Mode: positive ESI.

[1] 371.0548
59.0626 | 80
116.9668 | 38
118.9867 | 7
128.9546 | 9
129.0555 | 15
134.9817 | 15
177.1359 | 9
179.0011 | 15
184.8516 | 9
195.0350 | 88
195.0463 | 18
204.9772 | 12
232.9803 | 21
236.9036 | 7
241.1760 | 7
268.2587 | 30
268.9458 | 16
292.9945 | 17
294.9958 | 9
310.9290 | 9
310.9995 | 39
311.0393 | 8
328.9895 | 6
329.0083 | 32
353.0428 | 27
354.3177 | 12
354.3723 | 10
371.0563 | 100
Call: Precursor loses C3H6 to 329.0083. Fragments with one fitting formula: 129.0555 C6H9O3+. RT = 0.1 min

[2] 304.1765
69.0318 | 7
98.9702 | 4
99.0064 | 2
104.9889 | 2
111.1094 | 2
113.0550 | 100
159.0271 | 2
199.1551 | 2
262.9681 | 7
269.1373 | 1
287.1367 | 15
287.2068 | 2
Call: Tentative composition C14H26NO6+. Some main peaks are unassigned, so the spectrum may be mixed. RT = 0.2 min

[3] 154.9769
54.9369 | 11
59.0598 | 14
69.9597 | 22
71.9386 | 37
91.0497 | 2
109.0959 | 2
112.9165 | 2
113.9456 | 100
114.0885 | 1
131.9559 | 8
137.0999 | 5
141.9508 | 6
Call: Likely inorganic or metal-containing ion. Estimated probability 0.80. RT = 0.2 min

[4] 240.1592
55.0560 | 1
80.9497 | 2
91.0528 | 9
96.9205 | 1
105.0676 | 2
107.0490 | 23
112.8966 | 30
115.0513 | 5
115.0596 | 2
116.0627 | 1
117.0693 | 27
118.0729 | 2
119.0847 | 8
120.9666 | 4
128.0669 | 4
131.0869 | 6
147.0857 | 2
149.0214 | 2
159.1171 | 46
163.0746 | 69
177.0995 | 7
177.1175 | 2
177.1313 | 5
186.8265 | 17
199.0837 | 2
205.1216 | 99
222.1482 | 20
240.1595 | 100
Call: Unknown. RT = 0.4 min

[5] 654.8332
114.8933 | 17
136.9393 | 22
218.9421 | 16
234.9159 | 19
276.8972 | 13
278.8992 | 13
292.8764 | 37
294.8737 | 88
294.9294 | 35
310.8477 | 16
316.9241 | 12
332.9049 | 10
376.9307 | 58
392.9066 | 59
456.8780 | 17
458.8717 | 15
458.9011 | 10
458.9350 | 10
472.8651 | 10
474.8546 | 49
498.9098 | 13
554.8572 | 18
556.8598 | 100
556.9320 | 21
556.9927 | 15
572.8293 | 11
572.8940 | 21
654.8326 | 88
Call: Likely inorganic or metal-containing ion. Estimated probability 0.80. RT = 0.4 min

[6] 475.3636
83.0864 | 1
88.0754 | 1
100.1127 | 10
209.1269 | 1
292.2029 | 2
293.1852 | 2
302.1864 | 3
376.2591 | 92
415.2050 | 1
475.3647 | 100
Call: Formula candidates: C27H47N4O3+ 0.43. Fragments with one fitting formula: 100.1127 C6H14N+. RT = 0.6 min

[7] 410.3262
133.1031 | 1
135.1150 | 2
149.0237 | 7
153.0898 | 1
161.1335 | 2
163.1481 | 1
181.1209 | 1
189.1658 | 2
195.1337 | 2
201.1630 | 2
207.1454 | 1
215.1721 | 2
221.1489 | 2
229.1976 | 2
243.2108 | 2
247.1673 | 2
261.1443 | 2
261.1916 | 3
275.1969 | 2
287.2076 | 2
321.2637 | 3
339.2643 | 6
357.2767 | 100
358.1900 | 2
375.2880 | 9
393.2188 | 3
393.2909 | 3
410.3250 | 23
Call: Ion formula C24H44NO4+; adduct and structure open. A better scan would help confirm this. RT = 0.7 min

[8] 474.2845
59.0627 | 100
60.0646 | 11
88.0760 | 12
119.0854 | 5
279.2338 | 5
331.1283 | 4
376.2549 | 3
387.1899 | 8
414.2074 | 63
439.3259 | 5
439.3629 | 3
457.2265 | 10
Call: Fragments with one fitting formula: 119.0854 C9H11+, 88.0760 C4H10NO+. RT = 0.7 min

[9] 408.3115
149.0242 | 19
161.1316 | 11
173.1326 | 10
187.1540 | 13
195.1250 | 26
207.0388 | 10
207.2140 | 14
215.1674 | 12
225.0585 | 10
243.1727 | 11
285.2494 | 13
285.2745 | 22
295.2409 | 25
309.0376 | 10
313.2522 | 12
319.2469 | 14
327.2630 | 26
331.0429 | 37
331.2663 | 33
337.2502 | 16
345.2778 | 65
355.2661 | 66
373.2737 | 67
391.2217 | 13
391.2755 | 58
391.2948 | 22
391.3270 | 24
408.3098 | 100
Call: Tentative composition C24H42NO4+. RT = 0.9 min

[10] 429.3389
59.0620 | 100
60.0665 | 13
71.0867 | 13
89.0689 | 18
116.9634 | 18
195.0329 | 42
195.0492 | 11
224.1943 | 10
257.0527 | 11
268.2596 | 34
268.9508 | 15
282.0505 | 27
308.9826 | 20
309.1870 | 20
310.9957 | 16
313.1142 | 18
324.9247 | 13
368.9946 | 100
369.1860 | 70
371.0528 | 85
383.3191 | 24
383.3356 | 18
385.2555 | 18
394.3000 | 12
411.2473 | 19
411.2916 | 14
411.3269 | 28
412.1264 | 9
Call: Precursor loses CH2O2 to 383.3356. Fragments with one fitting formula: 71.0867 C5H11+. RT = 0.9 min

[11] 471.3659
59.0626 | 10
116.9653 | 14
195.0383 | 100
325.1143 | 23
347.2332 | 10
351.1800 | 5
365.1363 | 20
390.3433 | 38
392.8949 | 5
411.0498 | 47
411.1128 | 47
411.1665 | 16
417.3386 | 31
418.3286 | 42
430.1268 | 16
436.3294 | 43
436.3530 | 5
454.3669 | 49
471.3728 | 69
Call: Precursor loses H2O + NH3 to 436.3294, 3 H2O to 417.3386. RT = 1.0 min

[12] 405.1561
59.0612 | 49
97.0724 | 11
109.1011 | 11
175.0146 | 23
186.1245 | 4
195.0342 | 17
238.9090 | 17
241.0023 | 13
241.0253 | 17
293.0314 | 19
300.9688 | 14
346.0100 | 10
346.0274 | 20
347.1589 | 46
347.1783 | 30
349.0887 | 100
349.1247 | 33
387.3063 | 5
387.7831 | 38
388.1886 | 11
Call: Fragments with one fitting formula: 109.1011 C8H13+, 59.0612 C2H7N2+. RT = 1.0 min

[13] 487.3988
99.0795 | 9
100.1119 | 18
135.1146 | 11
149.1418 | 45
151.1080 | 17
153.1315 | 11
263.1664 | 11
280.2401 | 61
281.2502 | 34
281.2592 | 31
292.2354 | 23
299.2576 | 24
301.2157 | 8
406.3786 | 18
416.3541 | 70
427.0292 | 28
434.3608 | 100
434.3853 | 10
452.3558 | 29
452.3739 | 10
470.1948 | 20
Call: Formula candidates: C29H51N4O2+ 0.09. Fragments with one fitting formula: 151.1080 C5H15N2O3+, 100.1119 C6H14N+. RT = 1.2 min

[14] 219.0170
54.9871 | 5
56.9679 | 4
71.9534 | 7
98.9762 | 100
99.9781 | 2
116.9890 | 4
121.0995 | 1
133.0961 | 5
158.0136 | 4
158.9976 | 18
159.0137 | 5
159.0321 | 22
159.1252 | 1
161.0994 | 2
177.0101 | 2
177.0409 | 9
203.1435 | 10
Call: Likely metal adduct ion. Estimated probability 0.66. RT = 1.2 min

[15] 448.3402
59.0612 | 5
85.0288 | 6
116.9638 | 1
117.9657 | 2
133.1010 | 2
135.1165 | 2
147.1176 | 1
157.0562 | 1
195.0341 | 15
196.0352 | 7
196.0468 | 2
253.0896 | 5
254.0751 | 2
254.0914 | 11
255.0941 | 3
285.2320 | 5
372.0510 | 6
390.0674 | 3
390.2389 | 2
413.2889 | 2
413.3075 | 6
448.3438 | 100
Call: Fragments with one fitting formula: 147.1176 C11H15+, 135.1165 C10H15+, 133.1010 C10H13+, 85.0288 C4H5O2+, 59.0612 C2H7N2+. RT = 1.3 min

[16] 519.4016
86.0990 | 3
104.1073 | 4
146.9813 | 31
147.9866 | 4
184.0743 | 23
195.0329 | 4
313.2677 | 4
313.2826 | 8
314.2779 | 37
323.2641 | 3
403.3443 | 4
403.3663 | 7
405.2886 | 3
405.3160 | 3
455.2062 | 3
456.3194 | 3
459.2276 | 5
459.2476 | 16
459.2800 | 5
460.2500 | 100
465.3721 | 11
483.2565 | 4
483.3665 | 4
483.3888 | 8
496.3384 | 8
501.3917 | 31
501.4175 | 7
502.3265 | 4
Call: Precursor loses H2O to 501.3917, 3 H2O to 465.3721. RT = 1.5 min

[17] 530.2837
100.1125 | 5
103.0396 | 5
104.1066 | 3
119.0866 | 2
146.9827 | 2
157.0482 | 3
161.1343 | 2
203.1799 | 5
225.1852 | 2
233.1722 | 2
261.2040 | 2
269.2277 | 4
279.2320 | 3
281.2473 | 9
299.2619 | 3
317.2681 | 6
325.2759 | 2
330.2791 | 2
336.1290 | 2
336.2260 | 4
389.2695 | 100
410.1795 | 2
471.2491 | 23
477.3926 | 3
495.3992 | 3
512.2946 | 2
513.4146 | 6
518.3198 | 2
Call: Tentative composition C26H45NO8P+. A better scan would help confirm this. Estimated probability 0.71. RT = 1.5 min.
Peaks: m/z 100.1125 C6H14N+ | m/z 103.0396 C4H7O3+ | m/z 203.1799 C15H23+ | m/z 269.2277 C20H29+ | m/z 281.2473 C18H33O2+ | m/z 317.2681 C18H37O4+ | m/z 389.2695 C24H37O4+ (loss of C2H8NO4P) | m/z 471.2491 C24H40O7P+ (loss of C2H5NO)

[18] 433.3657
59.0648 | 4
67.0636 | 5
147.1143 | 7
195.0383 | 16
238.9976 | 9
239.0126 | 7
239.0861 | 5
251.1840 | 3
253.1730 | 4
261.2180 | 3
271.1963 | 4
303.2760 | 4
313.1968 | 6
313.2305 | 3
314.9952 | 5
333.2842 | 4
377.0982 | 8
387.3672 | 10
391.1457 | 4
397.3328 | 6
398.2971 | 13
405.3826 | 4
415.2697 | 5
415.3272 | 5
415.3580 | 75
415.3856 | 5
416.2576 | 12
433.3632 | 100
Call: Formula candidates: C28H49O3+ 0.50. Precursor loses H2O to 415.3580. RT = 1.5 min

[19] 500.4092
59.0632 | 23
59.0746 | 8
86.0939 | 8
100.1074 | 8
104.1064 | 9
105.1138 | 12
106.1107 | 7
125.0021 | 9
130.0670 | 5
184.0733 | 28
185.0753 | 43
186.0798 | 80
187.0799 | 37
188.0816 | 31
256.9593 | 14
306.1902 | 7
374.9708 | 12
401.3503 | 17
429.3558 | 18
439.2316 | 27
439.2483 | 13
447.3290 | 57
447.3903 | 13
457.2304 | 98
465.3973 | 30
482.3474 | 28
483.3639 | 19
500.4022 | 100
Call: Fragments with one fitting formula: 105.1138 C3H13N4+, 104.1064 C5H14NO+. RT = 1.6 min

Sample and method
Organism: Homo sapiens
This injection: method: QTOF positive mode; material: blood plasma; treatment: electroconvulsive therapy; time: about 3 weeks, before tenth ECT; clinical group: treatment-resistant depression
Study: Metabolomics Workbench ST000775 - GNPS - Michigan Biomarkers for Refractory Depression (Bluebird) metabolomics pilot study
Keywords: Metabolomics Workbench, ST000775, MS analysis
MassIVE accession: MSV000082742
